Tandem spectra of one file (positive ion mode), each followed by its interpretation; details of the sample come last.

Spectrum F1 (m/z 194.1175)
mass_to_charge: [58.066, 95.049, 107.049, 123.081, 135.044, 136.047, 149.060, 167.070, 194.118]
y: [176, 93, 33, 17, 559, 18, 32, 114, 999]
Likely formula C11H16NO2 ([M]+, ion C11H16NO2+). Retention time: 4.0 min.
Assigned peaks: 194.118: precursor | 149.060: C9H9O2+ (loss of C2H7N) | 135.044: C8H7O2+ (loss of C3H9N) | 107.049: C7H7O+ (loss of C4H9NO) | 95.049: C6H7O+ (loss of C5H9NO) | 58.066: C3H8N+ (loss of C8H8O2)
Structure candidates for C11H16NO2 [M]+, most likely first: (4-carboxyphenyl)methyl-trimethylazanium, C[N+](C)(C)Cc1ccc(C(=O)O)cc1: 0.57 | (3-carboxyphenyl)methyl-trimethylazanium, C[N+](C)(C)Cc1cccc(C(=O)O)c1: 0.06 | none of these: 0.37

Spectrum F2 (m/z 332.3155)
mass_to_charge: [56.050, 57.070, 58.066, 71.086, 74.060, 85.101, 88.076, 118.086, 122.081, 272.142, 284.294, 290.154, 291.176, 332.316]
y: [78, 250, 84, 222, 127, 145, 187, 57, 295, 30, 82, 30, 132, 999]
Ion formula probably C19H42NO3+. This scan alone may not settle the call. Retention time: 4.0 min.
Assigned peaks: 332.316: precursor | 284.294: C18H38NO+ (loss of CH4O2) | 122.081: C4H12NO3+ | 118.086: C5H12NO2+ | 88.076: C4H10NO+ | 85.101: C6H13+ | 74.060: C3H8NO+ | 71.086: C5H11+ | 58.066: C3H8N+ | 57.070: C4H9+ | 56.050: C3H6N+

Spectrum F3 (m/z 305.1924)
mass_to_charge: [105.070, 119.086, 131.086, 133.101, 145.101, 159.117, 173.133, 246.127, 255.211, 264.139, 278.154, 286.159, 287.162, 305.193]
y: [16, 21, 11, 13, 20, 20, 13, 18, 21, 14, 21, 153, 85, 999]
Low-mass fragments fit 173.133 C13H17+, 159.117 C12H15+, 145.101 C11H13+, 133.101 C10H13+, 131.086 C10H11+, 119.086 C9H11+, 105.070 C8H9+. No confident formula. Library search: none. Retention time: 4.2 min.

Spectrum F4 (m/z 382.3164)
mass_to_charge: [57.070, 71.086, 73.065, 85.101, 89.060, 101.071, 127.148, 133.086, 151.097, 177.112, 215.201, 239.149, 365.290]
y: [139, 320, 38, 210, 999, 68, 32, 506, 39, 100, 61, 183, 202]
[M+NH4]+ of C19H40O6; a weak lead is 3,6,9,12,15-Pentaoxatetracosan-1-ol, CCCCCCCCCOCCOCCOCCOCCOCCO or something close to it. Likely class: Organooxygen compounds. Retention time: 4.1 min.
Assigned peaks: 365.290: C19H41O6+ (loss of NH3) | 239.149: C10H23O6+ (loss of C9H21N) | 177.112: C8H17O4+ | 133.086: C6H13O3+ | 89.060: C4H9O2+ | 85.101: C6H13+ | 71.086: C5H11+ | 57.070: C4H9+
Structure candidates for C19H40O6 [M+NH4]+, most likely first: 3,6,9,12,15-Pentaoxatetracosan-1-ol, CCCCCCCCCOCCOCCOCCOCCOCCO: 0.37 | CCC(C)CCCCCOCCOCCOCCOCCOCCO: 0.07 | CCCCCCC(C)COCCOCCOCCOCCOCCO: 0.07 | CCCC(C)CCCCOCCOCCOCCOCCOCCO: 0.05 | CCCCCC(C)CCOCCOCCOCCOCCOCCO: 0.05 | none of these: 0.39

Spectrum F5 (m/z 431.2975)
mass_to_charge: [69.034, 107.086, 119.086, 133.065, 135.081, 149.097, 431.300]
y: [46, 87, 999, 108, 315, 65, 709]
[M+Na]+ of C21H44O7; a weak lead is CCCCCCCCCOCCOCCOCCOCCOCCOCCO or something close to it. This ion alone may not settle the call. Retention time: 4.1 min.
Assigned peaks: 431.300: precursor | 149.097: C10H13O+ | 135.081: C9H11O+ | 133.065: C9H9O+ | 119.086: C9H11+ | 107.086: C8H11+ | 69.034: C4H5O+

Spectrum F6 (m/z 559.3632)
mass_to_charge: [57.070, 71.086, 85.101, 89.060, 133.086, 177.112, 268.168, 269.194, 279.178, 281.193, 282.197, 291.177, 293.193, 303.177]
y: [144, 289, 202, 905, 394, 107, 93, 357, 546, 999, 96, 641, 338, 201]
Low-mass fragments fit 89.060 C4H9O2+, 85.101 C6H13+, 71.086 C5H11+, 57.070 C4H9+. No confident formula. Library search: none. Retention time: 4.1 min.

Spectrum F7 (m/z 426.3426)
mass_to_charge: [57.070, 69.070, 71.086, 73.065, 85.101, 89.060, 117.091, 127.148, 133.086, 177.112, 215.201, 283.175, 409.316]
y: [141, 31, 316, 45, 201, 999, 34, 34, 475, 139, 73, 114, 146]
[M+NH4]+ of C21H44O7; a weak lead is CCCCCCCCCOCCOCCOCCOCCOCCOCCO or something close to it. Likely class: Organooxygen compounds. Retention time: 4.1 min.
Assigned peaks: 409.316: C21H45O7+ (loss of NH3) | 283.175: C12H27O7+ (loss of C9H21N) | 215.201: C13H27O2+ | 177.112: C8H17O4+ | 133.086: C6H13O3+ | 89.060: C4H9O2+ | 85.101: C6H13+ | 73.065: C4H9O+ | 71.086: C5H11+ | 57.070: C4H9+
Structure candidates for C21H44O7 [M+NH4]+, most likely first: CCCCCCCCCOCCOCCOCCOCCOCCOCCO: 0.37 | CC(C)CCCCCCOCCOCCOCCOCCOCCOCCO (in silico): 0.04 | none of these: 0.59

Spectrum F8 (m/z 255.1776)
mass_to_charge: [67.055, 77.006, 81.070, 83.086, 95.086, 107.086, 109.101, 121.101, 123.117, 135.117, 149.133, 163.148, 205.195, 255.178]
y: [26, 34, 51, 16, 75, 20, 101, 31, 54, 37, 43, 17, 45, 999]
Ion formula probably C15H27OS+. Retention time: 4.0 min.
Assigned peaks: 255.178: precursor | 205.195: C15H25+ (loss of H2OS) | 163.148: C12H19+ (loss of C3H8OS) | 149.133: C11H17+ (loss of C4H10OS) | 135.117: C10H15+ (loss of C5H12OS) | 123.117: C9H15+ (loss of C6H12OS) | 121.101: C9H13+ (loss of C6H14OS) | 109.101: C8H13+ (loss of C7H14OS) | 107.086: C8H11+ (loss of C7H16OS) | 95.086: C7H11+ (loss of C8H16OS) | 83.086: C6H11+ (loss of C9H16OS) | 81.070: C6H9+ (loss of C9H18OS) | 77.006: C2H5OS+ (loss of C13H22) | 67.055: C5H7+ (loss of C10H20OS)

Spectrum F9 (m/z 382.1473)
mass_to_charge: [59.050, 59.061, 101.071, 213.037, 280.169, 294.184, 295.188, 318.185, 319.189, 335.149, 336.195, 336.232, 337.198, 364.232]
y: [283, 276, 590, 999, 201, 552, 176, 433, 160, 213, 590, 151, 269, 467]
Low-mass fragments fit 101.071 C4H9N2O+, 59.061 C2H7N2+, 59.050 C3H7O+. No confident formula. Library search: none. Retention time: 3.9 min.

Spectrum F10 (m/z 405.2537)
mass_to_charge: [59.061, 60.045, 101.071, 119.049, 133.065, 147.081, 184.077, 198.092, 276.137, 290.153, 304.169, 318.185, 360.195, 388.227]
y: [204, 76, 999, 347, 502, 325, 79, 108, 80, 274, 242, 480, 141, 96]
Ion formula probably C26H33N2O2+. Retention time: 4.3 min.
Assigned peaks: 388.227: C26H30NO2+ (loss of NH3) | 360.195: C24H26NO2+ (loss of C2H7N) | 318.185: C22H24NO+ (loss of C4H9NO) | 304.169: C21H22NO+ (loss of C5H11NO) | 290.153: C20H20NO+ (loss of C6H13NO) | 276.137: C19H18NO+ (loss of C7H15NO) | 198.092: C13H12NO+ | 184.077: C12H10NO+ | 147.081: C10H11O+ | 133.065: C9H9O+ | 119.049: C8H7O+ | 101.071: C4H9N2O+ | 60.045: C2H6NO+ | 59.061: C2H7N2+

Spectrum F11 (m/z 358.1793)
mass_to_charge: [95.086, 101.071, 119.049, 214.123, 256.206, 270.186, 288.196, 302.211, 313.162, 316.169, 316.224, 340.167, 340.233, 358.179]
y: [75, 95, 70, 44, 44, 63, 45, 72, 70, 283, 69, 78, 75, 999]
Ion formula probably C22H25NNaO2+. This ion alone may not settle the call. Retention time: 4.0 min.
Assigned peaks: 358.179: precursor | 340.167: C22H23NNaO+ (loss of H2O) | 270.186: C18H24NO+ (loss of C4HNaO) | 214.123: C14H16NO+ (loss of C8H9NaO) | 119.049: C8H7O+ | 95.086: C7H11+

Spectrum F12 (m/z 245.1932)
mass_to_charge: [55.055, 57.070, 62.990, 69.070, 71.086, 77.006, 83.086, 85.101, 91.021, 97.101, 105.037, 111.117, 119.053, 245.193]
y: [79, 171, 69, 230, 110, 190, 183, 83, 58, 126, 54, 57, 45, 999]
Likely formula C14H28OS ([M+H]+, ion C14H29OS+). Retention time: 4.2 min.
Assigned peaks: 245.193: precursor | 119.053: C5H11OS+ (loss of C9H18) | 111.117: C8H15+ (loss of C6H14OS) | 105.037: C4H9OS+ (loss of C10H20) | 97.101: C7H13+ (loss of C7H16OS) | 91.021: C3H7OS+ (loss of C11H22) | 85.101: C6H13+ (loss of C8H16OS) | 83.086: C6H11+ (loss of C8H18OS) | 77.006: C2H5OS+ (loss of C12H24) | 71.086: C5H11+ (loss of C9H18OS) | 69.070: C5H9+ (loss of C9H20OS) | 62.990: CH3OS+ (loss of C13H26) | 57.070: C4H9+ (loss of C10H20OS) | 55.055: C4H7+ (loss of C10H22OS)

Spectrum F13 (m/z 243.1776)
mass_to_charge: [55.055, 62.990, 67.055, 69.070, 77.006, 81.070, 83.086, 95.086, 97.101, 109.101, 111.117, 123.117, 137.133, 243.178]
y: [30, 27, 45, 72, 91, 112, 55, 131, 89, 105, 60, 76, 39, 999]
Ion formula probably C14H27OS+. This scan alone may not settle the call. Retention time: 4.0 min.
Assigned peaks: 243.178: precursor | 137.133: C10H17+ (loss of C4H10OS) | 123.117: C9H15+ (loss of C5H12OS) | 111.117: C8H15+ (loss of C6H12OS) | 109.101: C8H13+ (loss of C6H14OS) | 97.101: C7H13+ (loss of C7H14OS) | 95.086: C7H11+ (loss of C7H16OS) | 83.086: C6H11+ (loss of C8H16OS) | 81.070: C6H9+ (loss of C8H18OS) | 77.006: C2H5OS+ (loss of C12H22) | 69.070: C5H9+ (loss of C9H18OS) | 67.055: C5H7+ (loss of C9H20OS) | 62.990: CH3OS+ (loss of C13H24) | 55.055: C4H7+ (loss of C10H20OS)

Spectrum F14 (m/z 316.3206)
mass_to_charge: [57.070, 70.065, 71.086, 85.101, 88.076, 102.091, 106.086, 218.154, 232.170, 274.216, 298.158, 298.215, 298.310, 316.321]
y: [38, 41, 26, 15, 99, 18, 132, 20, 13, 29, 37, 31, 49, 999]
Likely formula C19H41NO2 ([M+H]+, ion C19H42NO2+). Retention time: 4.3 min.
Assigned peaks: 316.321: precursor | 298.310: C19H40NO+ (loss of H2O) | 106.086: C4H12NO2+ | 102.091: C5H12NO+ | 88.076: C4H10NO+ | 85.101: C6H13+ | 71.086: C5H11+ | 70.065: C4H8N+ | 57.070: C4H9+
Structure candidates, most likely first: 2-[2-hydroxyethyl(pentadecyl)amino]ethanol, CCCCCCCCCCCCCCCN(CCO)CCO as [M+H]+: 0.38 | FA 19:0, CCCCCCCCCCCCCCCCCCC(=O)O as [M+NH4]+: 0.09 | Methyl stearate, CCCCCCCCCCCCCCCCCC(=O)OC as [M+NH4]+: 0.08 | none of these: 0.45

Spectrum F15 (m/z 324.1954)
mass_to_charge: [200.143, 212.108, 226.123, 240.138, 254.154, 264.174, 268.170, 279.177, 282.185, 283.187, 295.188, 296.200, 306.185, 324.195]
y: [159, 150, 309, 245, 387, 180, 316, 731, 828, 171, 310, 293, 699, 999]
Likely formula C21H25NO2 ([M+H]+, ion C21H26NO2+). Retention time: 4.1 min.
Assigned peaks: 324.195: precursor | 306.185: C21H24NO+ (loss of H2O) | 296.200: C20H26NO+ (loss of CO) | 282.185: C19H24NO+ (loss of C2H2O) | 268.170: C18H22NO+ (loss of C3H4O) | 264.174: C19H22N+ (loss of C2H4O2) | 254.154: C17H20NO+ (loss of C4H6O) | 240.138: C16H18NO+ (loss of C5H8O) | 226.123: C15H16NO+ (loss of C6H10O) | 212.108: C14H14NO+ (loss of C7H12O) | 200.143: C14H18N+ (loss of C7H8O2)

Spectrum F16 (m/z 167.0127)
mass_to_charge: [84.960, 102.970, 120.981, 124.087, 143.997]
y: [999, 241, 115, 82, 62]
Reads as calcium adduct ion (CaC5H7N2O2+). Retention time: 4.0 min.

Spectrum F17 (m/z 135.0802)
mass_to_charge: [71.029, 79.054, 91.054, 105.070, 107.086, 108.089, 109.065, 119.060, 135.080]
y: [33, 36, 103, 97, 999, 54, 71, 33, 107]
Likely formula C9H10O ([M+H]+, ion C9H11O+). Likely class: Benzene and substituted derivatives. Retention time: 4.0 min.
Assigned peaks: 135.080: precursor | 109.065: C7H9O+ (loss of C2H2) | 107.086: C8H11+ (loss of CO) | 105.070: C8H9+ (loss of CH2O) | 91.054: C7H7+ (loss of C2H4O)
Structure candidates for C9H10O [M+H]+, most likely first: 3,4-Dimethylbenzaldehyde, Cc1ccc(C=O)cc1C: 0.15 | 2,4-Dimethylbenzaldehyde, Cc1ccc(C=O)c(C)c1: 0.07 | 3,5-Dimethylbenzaldehyde, Cc1cc(C)cc(C=O)c1: 0.04 | none of these: 0.74

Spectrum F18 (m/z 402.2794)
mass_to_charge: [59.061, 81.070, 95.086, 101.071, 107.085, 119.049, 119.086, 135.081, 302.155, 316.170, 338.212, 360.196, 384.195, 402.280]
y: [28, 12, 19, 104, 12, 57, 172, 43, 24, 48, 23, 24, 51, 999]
Low-mass fragments fit 135.081 C9H11O+, 119.086 C9H11+, 107.085 C8H11+, 101.071 C4H9N2O+, 95.086 C7H11+, 81.070 C6H9+, 59.061 C2H7N2+. No confident formula. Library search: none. Retention time: 4.1 min.

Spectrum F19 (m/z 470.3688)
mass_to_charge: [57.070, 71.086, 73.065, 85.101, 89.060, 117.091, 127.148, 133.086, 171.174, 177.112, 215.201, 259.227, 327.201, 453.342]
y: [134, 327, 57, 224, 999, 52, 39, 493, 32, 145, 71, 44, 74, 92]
[M+NH4]+ of C23H48O8; a weak lead is CCCCCCCCCOCCOCCOCCOCCOCCOCCOCCO or something close to it. Likely class: Organooxygen compounds. Retention time: 4.1 min.
Assigned peaks: 453.342: C23H49O8+ (loss of NH3) | 327.201: C14H31O8+ (loss of C9H21N) | 215.201: C13H27O2+ | 177.112: C8H17O4+ | 133.086: C6H13O3+ | 117.091: C6H13O2+ | 89.060: C4H9O2+ | 85.101: C6H13+ | 73.065: C4H9O+ | 71.086: C5H11+ | 57.070: C4H9+
Structure candidates for C23H48O8 [M+NH4]+, most likely first: CCCCCCCCCOCCOCCOCCOCCOCCOCCOCCO: 0.41 | CCC(C)CCCCCOCCOCCOCCOCCOCCOCCOCCO (in silico): 0.03 | CC(C)CCCCCCOCCOCCOCCOCCOCCOCCOCCO (in silico): 0.03 | none of these: 0.53

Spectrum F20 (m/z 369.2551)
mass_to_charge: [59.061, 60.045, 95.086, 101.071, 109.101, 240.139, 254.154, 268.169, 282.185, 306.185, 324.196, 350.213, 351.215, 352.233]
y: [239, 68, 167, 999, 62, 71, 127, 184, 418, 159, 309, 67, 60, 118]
Ranked ion formulas (unconfirmed): C23H33N2O2+, score 0.68. Top candidate: [M+H]+ of C23H32N2O2. Under C23H33N2O2+: peaks explained: 324.196 C21H26NO2+, 306.185 C21H24NO+, 282.185 C19H24NO+, 268.169 C18H22NO+, 254.154 C17H20NO+, 240.139 C16H18NO+, 109.101 C8H13+, 101.071 C4H9N2O+, 95.086 C7H11+, 60.045 C2H6NO+, 59.061 C2H7N2+. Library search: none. Retention time: 4.0 min.

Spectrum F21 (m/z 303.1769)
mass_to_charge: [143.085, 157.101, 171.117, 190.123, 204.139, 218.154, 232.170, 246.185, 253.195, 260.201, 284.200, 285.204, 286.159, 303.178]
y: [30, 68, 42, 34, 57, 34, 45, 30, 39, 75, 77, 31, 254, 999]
Low-mass fragments fit 171.117 C13H15+, 157.101 C12H13+, 143.085 C11H11+. No confident formula. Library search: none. Retention time: 4.0 min.

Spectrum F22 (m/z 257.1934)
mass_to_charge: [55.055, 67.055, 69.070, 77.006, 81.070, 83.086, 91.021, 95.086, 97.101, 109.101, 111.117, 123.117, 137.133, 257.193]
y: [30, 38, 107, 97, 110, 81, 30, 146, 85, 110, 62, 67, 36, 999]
Ranked ion formulas (unconfirmed): C15H29OS+, score 0.85. Under C15H29OS+: peaks explained: 137.133 C10H17+, 123.117 C9H15+, 111.117 C8H15+, 109.101 C8H13+, 97.101 C7H13+, 95.086 C7H11+, 91.021 C3H7OS+, 83.086 C6H11+, 81.070 C6H9+, 77.006 C2H5OS+, 69.070 C5H9+, 67.055 C5H7+, 55.055 C4H7+. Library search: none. Retention time: 4.3 min.

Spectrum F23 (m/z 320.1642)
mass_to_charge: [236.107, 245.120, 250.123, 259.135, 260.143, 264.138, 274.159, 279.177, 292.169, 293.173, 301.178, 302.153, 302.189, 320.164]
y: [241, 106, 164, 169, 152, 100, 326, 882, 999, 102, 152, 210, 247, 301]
Neutral losses: H2O to 302.153, CO to 292.169, CH2O2 to 274.159, C2H4O2 to 260.143. No confident formula. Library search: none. Retention time: 4.0 min.

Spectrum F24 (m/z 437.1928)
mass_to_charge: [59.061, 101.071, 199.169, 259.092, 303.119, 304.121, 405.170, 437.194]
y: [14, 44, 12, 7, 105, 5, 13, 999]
Ion formula probably C24H30NaO6+. This scan alone may not settle the call. Retention time: 4.2 min.
Assigned peaks: 437.194: precursor | 303.119: C15H20NaO5+ (loss of C9H10O) | 199.169: C12H23O2+

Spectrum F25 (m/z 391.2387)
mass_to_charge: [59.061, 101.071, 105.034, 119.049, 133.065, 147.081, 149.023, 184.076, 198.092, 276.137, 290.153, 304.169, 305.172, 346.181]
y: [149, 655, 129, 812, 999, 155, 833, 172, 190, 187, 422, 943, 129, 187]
Neutral losses: C2H7N to 346.181. Low-mass fragments fit 101.071 C4H9N2O+, 59.061 C2H7N2+. Ranked ion formulas (unconfirmed): C17H35N4O4S+, score 0.23. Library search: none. Retention time: 4.0 min.

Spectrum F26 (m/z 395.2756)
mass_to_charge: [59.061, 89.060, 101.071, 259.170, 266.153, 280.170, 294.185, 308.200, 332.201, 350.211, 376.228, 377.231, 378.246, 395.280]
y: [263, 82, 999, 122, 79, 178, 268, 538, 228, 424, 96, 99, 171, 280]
Ion formula probably C21H40NaO5+. This ion alone may not settle the call. Much of the strong signal is not assigned to this ion. Retention time: 4.2 min.

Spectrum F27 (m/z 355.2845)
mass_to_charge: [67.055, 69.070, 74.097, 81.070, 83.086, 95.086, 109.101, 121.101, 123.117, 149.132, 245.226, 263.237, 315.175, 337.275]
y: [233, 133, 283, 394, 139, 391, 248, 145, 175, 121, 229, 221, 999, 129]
Ion formula C21H39O4+; adduct and structure open. Retention time: 4.2 min.
Assigned peaks: 337.275: C21H37O3+ (loss of H2O) | 263.237: C18H31O+ (loss of C3H8O3) | 245.226: C18H29+ (loss of C3H10O4) | 149.132: C11H17+ | 123.117: C9H15+ | 121.101: C9H13+ | 109.101: C8H13+ | 95.086: C7H11+ | 83.086: C6H11+ | 81.070: C6H9+ | 69.070: C5H9+ | 67.055: C5H7+

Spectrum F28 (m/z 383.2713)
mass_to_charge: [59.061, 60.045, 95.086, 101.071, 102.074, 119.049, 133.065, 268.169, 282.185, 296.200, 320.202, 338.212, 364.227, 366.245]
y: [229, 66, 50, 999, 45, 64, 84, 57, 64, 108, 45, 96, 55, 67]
Low-mass fragments fit 101.071 C4H9N2O+, 95.086 C7H11+, 60.045 C2H6NO+, 59.061 C2H7N2+. Ranked ion formulas (unconfirmed): C24H35N2O2+, score 0.50. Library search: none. Retention time: 4.2 min.

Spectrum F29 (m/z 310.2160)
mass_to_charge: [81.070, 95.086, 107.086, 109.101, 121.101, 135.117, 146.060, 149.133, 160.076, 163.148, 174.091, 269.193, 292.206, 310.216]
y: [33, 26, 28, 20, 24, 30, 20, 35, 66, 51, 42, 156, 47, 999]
Ion formula probably C21H28NO+. Retention time: 4.3 min.
Assigned peaks: 310.216: precursor | 292.206: C21H26N+ (loss of H2O) | 174.091: C11H12NO+ (loss of C10H16) | 163.148: C12H19+ (loss of C9H9NO) | 160.076: C10H10NO+ (loss of C11H18) | 149.133: C11H17+ (loss of C10H11NO) | 146.060: C9H8NO+ (loss of C12H20) | 135.117: C10H15+ (loss of C11H13NO) | 121.101: C9H13+ (loss of C12H15NO) | 109.101: C8H13+ | 107.086: C8H11+ | 95.086: C7H11+ | 81.070: C6H9+

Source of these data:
Source given for the study: environmental samples
Instrument: Q Exactive
Study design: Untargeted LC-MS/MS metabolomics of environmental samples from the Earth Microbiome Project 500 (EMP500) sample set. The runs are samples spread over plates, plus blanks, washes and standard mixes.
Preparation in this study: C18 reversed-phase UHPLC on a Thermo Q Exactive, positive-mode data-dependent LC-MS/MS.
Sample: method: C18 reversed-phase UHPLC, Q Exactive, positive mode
Data set: EMP 500 Metabolomics
Repository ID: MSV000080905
